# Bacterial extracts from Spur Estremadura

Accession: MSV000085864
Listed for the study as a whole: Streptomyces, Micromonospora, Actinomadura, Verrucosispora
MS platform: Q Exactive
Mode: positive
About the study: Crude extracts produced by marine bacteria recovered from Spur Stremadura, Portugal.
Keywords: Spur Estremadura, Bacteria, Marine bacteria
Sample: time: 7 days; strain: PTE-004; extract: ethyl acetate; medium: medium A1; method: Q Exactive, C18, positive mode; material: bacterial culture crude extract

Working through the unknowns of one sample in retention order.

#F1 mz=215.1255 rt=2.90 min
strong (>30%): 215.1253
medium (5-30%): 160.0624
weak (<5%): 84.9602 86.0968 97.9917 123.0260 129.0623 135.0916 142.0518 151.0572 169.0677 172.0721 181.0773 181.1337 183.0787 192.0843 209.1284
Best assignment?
Low-mass fragments fit 135.0916 C8H11N2+, 86.0968 C5H12N+. No formula scored well. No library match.

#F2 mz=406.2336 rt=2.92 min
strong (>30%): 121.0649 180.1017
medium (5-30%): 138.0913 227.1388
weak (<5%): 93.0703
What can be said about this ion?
Formula candidates: C21H32N3O5+, score 0.36. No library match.

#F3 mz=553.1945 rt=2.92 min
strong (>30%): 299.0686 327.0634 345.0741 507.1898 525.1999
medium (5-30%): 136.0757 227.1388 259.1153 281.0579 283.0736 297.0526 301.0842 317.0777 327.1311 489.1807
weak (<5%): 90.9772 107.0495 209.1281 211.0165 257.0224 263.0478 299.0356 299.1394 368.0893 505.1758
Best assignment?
Neutral losses: CO to 525.1999, CH2O2 to 507.1898. No formula scored well. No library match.

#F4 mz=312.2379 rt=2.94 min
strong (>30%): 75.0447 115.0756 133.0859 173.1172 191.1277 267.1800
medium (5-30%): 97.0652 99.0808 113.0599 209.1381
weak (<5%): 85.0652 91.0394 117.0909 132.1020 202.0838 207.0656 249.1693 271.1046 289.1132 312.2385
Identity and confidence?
C14H34NO6+; most likely C14H30O6 as [M+NH4]+. No structure assigned. (p = 0.79).
Peak assignments: 75.0447 C3H7O2+; 97.0652 C6H9O+; 99.0808 C6H11O+; 113.0599 C6H9O2+; 115.0756 C6H11O2+; 133.0859 C6H13O3+; 209.1381 C9H21O5+; 249.1693 C12H25O5+; 267.1800 C12H27O6+; 312.2385 C14H34NO6+ (precursor)

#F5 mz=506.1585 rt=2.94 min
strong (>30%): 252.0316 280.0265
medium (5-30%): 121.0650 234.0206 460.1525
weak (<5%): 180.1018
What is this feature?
Neutral losses: CH2O2 to 460.1525. Formula candidates: C23H28N3O8S+, score 0.21. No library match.

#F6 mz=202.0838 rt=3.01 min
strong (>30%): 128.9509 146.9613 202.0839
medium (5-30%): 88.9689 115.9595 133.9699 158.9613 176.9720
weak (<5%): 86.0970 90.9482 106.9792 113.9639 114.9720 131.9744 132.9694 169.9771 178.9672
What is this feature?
Reads as inorganic or metal-containing ion. (p = 0.80)

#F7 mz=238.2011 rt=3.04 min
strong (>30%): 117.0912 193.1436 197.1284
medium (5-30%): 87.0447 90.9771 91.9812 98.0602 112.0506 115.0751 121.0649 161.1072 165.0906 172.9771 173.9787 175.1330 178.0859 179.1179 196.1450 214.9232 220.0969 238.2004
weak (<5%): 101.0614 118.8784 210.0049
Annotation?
C11H28NO4+; most likely C11H24O4 as [M+NH4]+. No structure assigned. Class: Organooxygen compounds. (p = 0.72).
Peak assignments: 87.0447 C4H7O2+; 115.0751 C6H11O2+; 117.0912 C6H13O2+; 175.1330 C9H19O3+; 193.1436 C9H21O4+; 238.2004 C11H28NO4+ (precursor)

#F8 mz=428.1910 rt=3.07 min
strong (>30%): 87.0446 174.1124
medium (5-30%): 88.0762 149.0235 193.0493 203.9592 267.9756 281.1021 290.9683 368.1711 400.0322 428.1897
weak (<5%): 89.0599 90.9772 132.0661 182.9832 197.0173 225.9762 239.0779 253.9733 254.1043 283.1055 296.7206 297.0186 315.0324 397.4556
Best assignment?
Tentative composition C20H30NO9+. (p = 0.64).
Peak assignments: 87.0446 C4H7O2+; 88.0762 C4H10NO+; 132.0661 C5H10NO3+; 149.0235 C8H5O3+; 174.1124 C8H16NO3+; 193.0493 C10H9O4+; 239.0779 C8H15O8+; 281.1021 C14H17O6+; 368.1711 C18H26NO7+; 428.1897 C20H30NO9+ (precursor)
Structure candidates for C20H29NO9 [M+H]+, most likely first: CC(=O)OCCN(CCO)CCOC(=O)c1ccccc1C(=O)OCCOCCO (in silico) 0.10; something else 0.90

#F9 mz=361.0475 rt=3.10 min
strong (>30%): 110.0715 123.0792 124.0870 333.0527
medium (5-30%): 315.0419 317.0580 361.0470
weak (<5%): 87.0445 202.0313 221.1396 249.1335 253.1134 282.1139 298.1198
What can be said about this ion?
Neutral losses: CO to 333.0527, CH2O2 to 315.0419. Low-mass fragments fit 124.0870 C6H10N3+. No formula scored well. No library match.

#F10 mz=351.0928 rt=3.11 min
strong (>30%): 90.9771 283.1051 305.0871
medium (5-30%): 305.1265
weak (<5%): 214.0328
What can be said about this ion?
Neutral losses: CH2O2 to 305.0871. Formula candidates: C16H20N2O3PS+, score 0.16. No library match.

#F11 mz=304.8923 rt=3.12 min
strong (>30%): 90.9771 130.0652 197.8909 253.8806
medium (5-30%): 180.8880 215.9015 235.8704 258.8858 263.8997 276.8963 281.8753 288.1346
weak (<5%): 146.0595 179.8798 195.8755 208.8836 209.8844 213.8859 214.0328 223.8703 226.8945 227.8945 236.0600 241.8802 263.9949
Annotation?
Reads as inorganic or metal-containing ion. (p = 0.80)

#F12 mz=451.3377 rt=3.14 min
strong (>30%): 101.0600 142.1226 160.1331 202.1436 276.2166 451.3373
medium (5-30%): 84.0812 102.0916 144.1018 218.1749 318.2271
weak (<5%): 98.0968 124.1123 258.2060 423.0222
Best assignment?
Formula candidates: C22H47N2O7+, score 0.61. Under C22H47N2O7+: fragment formulas: 318.2271 C16H32NO5+, 276.2166 C14H30NO4+, 218.1749 C11H24NO3+, 202.1436 C10H20NO3+, 160.1331 C8H18NO2+, 144.1018 C7H14NO2+, 142.1226 C8H16NO+, 102.0916 C5H12NO+, 101.0600 C5H9O2+, 84.0812 C5H10N+. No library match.

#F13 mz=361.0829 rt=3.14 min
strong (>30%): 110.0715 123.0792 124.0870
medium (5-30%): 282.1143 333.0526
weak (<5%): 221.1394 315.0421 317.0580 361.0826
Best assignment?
Neutral losses: C2H4 to 333.0526. Low-mass fragments fit 124.0870 C6H10N3+. No formula scored well. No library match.

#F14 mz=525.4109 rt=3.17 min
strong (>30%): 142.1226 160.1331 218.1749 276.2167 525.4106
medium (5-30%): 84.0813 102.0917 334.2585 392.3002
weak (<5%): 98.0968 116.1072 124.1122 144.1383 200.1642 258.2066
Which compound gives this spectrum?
C26H57N2O8+; most likely C26H56N2O8 as [M+H]+. No structure assigned. Class: Organooxygen compounds. (p = 0.79).
Peak assignments: 84.0813 C5H10N+; 98.0968 C6H12N+; 102.0917 C5H12NO+; 124.1122 C8H14N+; 142.1226 C8H16NO+; 160.1331 C8H18NO2+; 218.1749 C11H24NO3+; 276.2167 C14H30NO4+; 334.2585 C17H36NO5+; 392.3002 C20H42NO6+; 525.4106 C26H57N2O8+ (precursor)
Structure candidates for C26H56N2O8 [M+H]+, most likely first: CC(O)COC(C)CN(CCN(CC(C)OCC(C)O)CC(C)OCC(C)O)CC(C)OCC(C)O 0.48; CC(CO)OCC(C)N(CCN(CC(C)OC(C)CO)C(C)COC(C)CO)CC(C)OC(C)CO 0.04; something else 0.48

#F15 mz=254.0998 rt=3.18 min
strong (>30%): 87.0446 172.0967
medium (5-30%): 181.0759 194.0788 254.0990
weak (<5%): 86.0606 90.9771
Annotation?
Tentatively 2-[acetyl(2-acetyloxyethyl)amino]ethyl acetate, CC(=O)OCCN(CCOC(C)=O)C(C)=O (C10H17NO5, [M+Na]+). Class: Carboxylic acids and derivatives. (p = 0.68).
Peak assignments: 87.0446 C4H7O2+; 172.0967 C8H14NO3+; 194.0788 C8H13NNaO3+; 254.0990 C10H17NNaO5+ (precursor)
Structure candidates for C10H17NO5 [M+Na]+, most likely first: 2-[acetyl(2-acetyloxyethyl)amino]ethyl acetate, CC(=O)OCCN(CCOC(C)=O)C(C)=O 0.68; something else 0.32

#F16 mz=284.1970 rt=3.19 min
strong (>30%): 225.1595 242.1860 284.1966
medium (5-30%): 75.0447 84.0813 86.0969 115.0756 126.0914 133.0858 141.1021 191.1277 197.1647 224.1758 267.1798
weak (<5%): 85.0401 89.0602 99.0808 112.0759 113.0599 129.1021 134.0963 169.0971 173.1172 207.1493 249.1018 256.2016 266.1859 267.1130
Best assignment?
The ion is C14H26N3O3+. A better scan would help confirm this. (p = 0.95).
Peak assignments: 75.0447 C3H7O2+; 84.0813 C5H10N+; 86.0969 C5H12N+; 112.0759 C6H10NO+; 115.0756 C6H11O2+; 126.0914 C7H12NO+; 141.1021 C7H13N2O+; 197.1647 C11H21N2O+; 224.1758 C12H22N3O+; 225.1595 C12H21N2O2+; 242.1860 C12H24N3O2+; 284.1966 C14H26N3O3+ (precursor)
Structure candidates for C14H25N3O3 [M+H]+, most likely first: CC(=O)NCCCCC1NC(=O)C(CC(C)C)NC1=O (in silico) 0.11; something else 0.89

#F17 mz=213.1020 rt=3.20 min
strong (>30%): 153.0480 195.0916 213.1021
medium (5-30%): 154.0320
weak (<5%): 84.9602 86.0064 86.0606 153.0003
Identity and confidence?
Tentative composition C13H13N2O+. (p = 0.82).
Peak assignments: 195.0916 C13H11N2+; 213.1021 C13H13N2O+ (precursor)
Structure candidates for C13H12N2O [M+H]+, most likely first: Cordysinin C, CC(O)c1nccc2c1[nH]c1ccccc12 0.20; something else 0.80

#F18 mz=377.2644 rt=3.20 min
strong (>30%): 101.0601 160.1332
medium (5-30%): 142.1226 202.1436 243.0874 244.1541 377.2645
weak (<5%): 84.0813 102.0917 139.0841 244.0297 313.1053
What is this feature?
Formula candidates: C18H37N2O6+, score 0.71. Under C18H37N2O6+: fragments: 244.1541 C12H22NO4+, 202.1436 C10H20NO3+, 160.1332 C8H18NO2+, 142.1226 C8H16NO+, 101.0601 C5H9O2+. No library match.

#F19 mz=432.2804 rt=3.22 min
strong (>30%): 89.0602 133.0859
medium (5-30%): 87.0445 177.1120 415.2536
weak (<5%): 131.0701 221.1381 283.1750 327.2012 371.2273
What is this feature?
Likely Nonaethylene glycol, OCCOCCOCCOCCOCCOCCOCCOCCOCCO (C18H38O10, [M+NH4]+). Class: Organooxygen compounds. (p = 0.88).
Peak assignments: 87.0445 C4H7O2+; 89.0602 C4H9O2+; 133.0859 C6H13O3+; 177.1120 C8H17O4+; 221.1381 C10H21O5+; 415.2536 C18H39O10+
Structure candidates for C18H38O10 [M+NH4]+, most likely first: Nonaethylene glycol, OCCOCCOCCOCCOCCOCCOCCOCCOCCO 0.88; something else 0.12
